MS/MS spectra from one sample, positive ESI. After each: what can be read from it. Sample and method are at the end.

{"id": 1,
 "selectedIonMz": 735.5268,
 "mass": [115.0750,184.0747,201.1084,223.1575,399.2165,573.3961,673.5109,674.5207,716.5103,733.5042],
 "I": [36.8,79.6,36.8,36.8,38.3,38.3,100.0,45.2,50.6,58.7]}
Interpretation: Formula: undetermined. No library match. RT = 517 s

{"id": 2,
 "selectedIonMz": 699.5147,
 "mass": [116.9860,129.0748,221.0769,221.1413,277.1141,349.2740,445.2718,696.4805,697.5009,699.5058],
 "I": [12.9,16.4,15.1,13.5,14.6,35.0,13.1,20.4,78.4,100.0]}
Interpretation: Formula: undetermined. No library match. RT = 532 s

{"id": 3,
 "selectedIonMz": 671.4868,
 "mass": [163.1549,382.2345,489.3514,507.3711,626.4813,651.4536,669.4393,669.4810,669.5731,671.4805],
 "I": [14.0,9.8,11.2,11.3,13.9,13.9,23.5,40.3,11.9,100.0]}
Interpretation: Fragments with one fitting formula: 163.1549 C6H19N4O+. Formula: undetermined. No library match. RT = 527 s

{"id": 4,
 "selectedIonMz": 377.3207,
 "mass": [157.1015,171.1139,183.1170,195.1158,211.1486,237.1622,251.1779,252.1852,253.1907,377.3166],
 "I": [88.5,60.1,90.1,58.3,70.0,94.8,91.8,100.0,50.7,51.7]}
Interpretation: Fragments with one fitting formula: 157.1015 C12H13+. Formula: undetermined. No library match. RT = 539 s

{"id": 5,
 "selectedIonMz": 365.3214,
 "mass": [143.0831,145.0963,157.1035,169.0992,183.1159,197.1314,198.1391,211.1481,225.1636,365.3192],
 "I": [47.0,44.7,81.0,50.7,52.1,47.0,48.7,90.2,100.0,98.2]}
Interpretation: Ion formula probably C27H41+. Some main peaks are unassigned, so the spectrum may be mixed. RT = 539 s

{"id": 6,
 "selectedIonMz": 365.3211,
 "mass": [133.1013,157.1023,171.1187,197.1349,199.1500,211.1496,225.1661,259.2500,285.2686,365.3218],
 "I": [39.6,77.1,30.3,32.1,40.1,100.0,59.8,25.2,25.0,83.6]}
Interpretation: Ion formula probably C27H41+. This scan alone may not settle the call. Some main peaks are unassigned, so the spectrum may be mixed. RT = 539 s

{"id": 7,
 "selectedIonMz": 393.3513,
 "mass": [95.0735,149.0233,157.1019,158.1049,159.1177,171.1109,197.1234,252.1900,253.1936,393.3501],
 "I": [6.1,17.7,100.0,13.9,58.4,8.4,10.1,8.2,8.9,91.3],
 "ann": ["","","C12H13+","","C12H15+","","","","C19H25+","C29H45+ (precursor)"]}
Interpretation: Ion formula probably C29H45+. Another ion of the same compound would help confirm this. RT = 514 s

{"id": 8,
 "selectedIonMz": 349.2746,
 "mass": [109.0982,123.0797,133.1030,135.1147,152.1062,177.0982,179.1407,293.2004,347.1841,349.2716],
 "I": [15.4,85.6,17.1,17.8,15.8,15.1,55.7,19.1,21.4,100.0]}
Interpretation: Composition C22H37O3+; not identified further. This scan alone may not settle the call. Some main peaks are unassigned, so the spectrum may be mixed. RT = 526 s

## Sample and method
Organism: Oculina patagonica
Mass spectrometer: maXis
Material: coral tissue
Treatment: coral with the two vibrios in the same membrane
Method: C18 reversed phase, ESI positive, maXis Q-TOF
Setting: 20 °C
Project: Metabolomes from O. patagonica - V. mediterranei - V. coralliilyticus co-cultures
